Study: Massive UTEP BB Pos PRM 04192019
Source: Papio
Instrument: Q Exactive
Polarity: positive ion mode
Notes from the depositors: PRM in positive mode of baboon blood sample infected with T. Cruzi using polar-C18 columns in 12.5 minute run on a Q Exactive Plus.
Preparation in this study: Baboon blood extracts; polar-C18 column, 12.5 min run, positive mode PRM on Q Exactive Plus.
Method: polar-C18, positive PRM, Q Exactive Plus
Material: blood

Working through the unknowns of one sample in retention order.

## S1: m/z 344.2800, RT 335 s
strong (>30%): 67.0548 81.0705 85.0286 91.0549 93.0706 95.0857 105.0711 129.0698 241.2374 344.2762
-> Ion formula C19H38NO4+; adduct and structure open. Class: Fatty Acyls. A better scan would help confirm this. Confidence 0.97.

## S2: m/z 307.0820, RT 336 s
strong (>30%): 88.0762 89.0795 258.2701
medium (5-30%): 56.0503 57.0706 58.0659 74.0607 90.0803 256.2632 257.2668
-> Fragments with one fitting formula: 88.0762 C4H10NO+, 74.0607 C3H8NO+, 58.0659 C3H8N+, 57.0706 C4H9+, 56.0503 C3H6N+.

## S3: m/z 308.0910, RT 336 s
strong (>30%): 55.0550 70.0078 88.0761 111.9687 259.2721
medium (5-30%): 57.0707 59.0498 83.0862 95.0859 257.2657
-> Fragments with one fitting formula: 95.0859 C7H11+, 88.0761 C4H10NO+, 83.0862 C6H11+, 59.0498 C3H7O+, 57.0707 C4H9+, 55.0550 C4H7+.

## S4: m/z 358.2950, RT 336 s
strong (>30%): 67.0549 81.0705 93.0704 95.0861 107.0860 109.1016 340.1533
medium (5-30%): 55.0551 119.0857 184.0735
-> Ion formula probably C20H40NO4+. A better scan would help confirm this. Confidence 0.75.

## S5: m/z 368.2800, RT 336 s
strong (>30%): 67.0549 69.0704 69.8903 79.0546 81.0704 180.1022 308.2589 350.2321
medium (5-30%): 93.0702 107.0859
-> Ion formula C21H38NO4+; adduct and structure open. A better scan would help confirm this. Confidence 0.96.

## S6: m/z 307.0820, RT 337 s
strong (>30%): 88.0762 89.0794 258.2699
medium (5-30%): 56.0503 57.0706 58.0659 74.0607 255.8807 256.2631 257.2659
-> Ion formula probably C16H11N4O3+. The call may need more than this one scan.

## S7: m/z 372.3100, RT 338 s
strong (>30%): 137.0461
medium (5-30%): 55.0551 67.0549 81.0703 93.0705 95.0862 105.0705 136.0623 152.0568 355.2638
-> Ion formula C21H42NO4+; adduct and structure open. A better scan would help confirm this.

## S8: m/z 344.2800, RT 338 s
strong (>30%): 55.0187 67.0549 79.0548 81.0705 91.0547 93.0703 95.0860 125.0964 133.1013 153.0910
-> Fragment formulas: 153.0910 C9H13O2+, 125.0964 C8H13O+. Ion formula probably C19H38NO4+. Confidence 0.84.

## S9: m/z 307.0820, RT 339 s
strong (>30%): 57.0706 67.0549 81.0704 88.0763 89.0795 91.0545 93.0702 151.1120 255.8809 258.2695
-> Ion formula probably C15H15O7+. The call may need more than this one scan.

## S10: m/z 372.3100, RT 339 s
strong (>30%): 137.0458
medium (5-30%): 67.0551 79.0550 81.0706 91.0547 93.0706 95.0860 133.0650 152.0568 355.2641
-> Ion formula C21H42NO4+; adduct and structure open. A better scan would help confirm this.

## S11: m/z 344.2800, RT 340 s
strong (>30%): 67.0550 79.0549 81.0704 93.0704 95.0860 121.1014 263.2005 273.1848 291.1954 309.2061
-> Ion formula C19H38NO4+; adduct and structure open. A better scan would help confirm this. Confidence 0.96.

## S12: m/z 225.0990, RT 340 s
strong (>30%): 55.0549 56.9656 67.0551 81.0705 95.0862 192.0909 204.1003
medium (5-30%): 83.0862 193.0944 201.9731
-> Fragments with one fitting formula: 95.0862 C7H11+, 83.0862 C6H11+, 81.0705 C6H9+, 67.0551 C5H7+, 55.0549 C4H7+.

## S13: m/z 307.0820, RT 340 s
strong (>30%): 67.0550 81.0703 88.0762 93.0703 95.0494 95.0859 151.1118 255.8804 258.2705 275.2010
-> Ion formula probably C15H15O7+. The call may need more than this one scan.

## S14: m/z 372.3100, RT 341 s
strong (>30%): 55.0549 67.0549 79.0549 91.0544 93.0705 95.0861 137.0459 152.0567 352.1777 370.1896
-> Fragments: 95.0861 C7H11+, 79.0549 C6H7+, 67.0549 C5H7+. Ion formula probably C21H42NO4+. Confidence 0.73.

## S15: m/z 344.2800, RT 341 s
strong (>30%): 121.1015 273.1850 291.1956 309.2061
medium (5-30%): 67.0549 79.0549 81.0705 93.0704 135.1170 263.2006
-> Ion formula C19H38NO4+; adduct and structure open. A better scan would help confirm this. Confidence 0.95.

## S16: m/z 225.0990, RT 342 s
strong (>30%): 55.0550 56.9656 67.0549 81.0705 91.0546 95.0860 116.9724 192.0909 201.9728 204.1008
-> Fragments with one fitting formula: 95.0860 C7H11+, 91.0546 C7H7+, 81.0705 C6H9+, 67.0549 C5H7+, 55.0550 C4H7+. Possible markers: 91.0546 (benzyl or tropylium).

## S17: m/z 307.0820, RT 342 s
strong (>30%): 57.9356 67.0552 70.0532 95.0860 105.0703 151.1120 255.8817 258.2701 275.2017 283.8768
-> Ion formula probably C15H15O7+. The call may need more than this one scan.

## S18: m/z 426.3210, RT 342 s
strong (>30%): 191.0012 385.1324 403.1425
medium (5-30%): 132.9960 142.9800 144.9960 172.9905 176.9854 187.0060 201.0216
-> Ion formula C24H44NO5+; adduct and structure open. A better scan would help confirm this. Much of the strong signal is not assigned to this ion.

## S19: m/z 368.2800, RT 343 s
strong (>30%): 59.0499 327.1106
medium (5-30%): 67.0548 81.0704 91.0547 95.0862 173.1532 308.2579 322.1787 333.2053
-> Assigned ions: 308.2579 C19H34NO2+, 81.0704 C6H9+, 59.0499 C3H7O+. Ion formula probably C21H38NO4+. Confidence 0.69.

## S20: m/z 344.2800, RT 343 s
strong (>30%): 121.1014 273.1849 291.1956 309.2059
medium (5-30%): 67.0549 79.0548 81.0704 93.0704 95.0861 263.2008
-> Ion formula C19H38NO4+; adduct and structure open. A better scan would help confirm this. Confidence 0.91.

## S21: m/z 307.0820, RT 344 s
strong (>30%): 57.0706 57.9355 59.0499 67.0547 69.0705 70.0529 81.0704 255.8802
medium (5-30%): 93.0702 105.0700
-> Ion formula probably C16H11N4O3+. The call may need more than this one scan.

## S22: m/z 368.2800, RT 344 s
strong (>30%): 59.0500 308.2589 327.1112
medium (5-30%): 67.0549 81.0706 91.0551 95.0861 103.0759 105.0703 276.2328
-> Assigned ions: 308.2589 C19H34NO2+, 95.0861 C7H11+, 81.0706 C6H9+, 59.0500 C3H7O+. Ion formula probably C21H38NO4+. Confidence 0.69.

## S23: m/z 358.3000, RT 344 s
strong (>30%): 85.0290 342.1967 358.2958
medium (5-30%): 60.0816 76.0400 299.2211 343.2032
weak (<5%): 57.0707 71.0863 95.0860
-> Fragments with one fitting formula: 85.0290 C4H5O2+, 76.0400 C2H6NO2+, 60.0816 C3H10N+. Possible markers: 85.0290 (the acylcarnitine marker).

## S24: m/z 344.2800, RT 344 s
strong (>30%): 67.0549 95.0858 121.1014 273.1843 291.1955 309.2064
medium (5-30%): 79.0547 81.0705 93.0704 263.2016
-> Ion formula C19H38NO4+; adduct and structure open. A better scan would help confirm this. Confidence 0.94.

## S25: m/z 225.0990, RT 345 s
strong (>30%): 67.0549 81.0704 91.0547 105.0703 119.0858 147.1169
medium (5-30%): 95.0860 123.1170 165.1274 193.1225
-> Fragments with one fitting formula: 119.0858 C9H11+, 105.0703 C8H9+, 95.0860 C7H11+, 91.0547 C7H7+, 81.0704 C6H9+, 67.0549 C5H7+. Possible markers: 91.0547 (benzyl or tropylium).

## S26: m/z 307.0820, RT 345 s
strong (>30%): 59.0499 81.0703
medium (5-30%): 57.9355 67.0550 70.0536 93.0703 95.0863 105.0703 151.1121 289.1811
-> Ion formula probably C15H15O7+. The call may need more than this one scan. Confidence 0.58.

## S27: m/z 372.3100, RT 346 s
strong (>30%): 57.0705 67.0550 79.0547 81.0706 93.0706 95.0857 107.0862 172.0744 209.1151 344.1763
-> Assigned ions: 81.0706 C6H9+, 79.0547 C6H7+, 67.0550 C5H7+. Ion formula probably C21H42NO4+. Confidence 0.71.

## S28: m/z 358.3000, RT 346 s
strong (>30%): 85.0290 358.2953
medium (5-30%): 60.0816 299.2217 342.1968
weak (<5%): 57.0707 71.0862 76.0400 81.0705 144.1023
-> Fragments with one fitting formula: 85.0290 C4H5O2+, 60.0816 C3H10N+. Possible markers: 85.0290 (the acylcarnitine marker).

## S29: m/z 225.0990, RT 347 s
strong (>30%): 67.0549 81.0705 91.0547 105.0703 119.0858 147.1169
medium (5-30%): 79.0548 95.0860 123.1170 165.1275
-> Fragments with one fitting formula: 119.0858 C9H11+, 105.0703 C8H9+, 95.0860 C7H11+, 91.0547 C7H7+, 81.0705 C6H9+, 79.0548 C6H7+, 67.0549 C5H7+. Possible markers: 91.0547 (benzyl or tropylium).

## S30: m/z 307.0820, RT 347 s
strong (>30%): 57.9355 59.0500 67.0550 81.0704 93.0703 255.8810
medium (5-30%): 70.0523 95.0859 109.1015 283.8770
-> Candidate ion formulas, none certain: C15H15O7+ (58% of fragment height). Fragments with one fitting formula: 109.1015 C8H13+, 95.0859 C7H11+, 93.0703 C7H9+, 81.0704 C6H9+, 67.0550 C5H7+, 59.0500 C3H7O+.
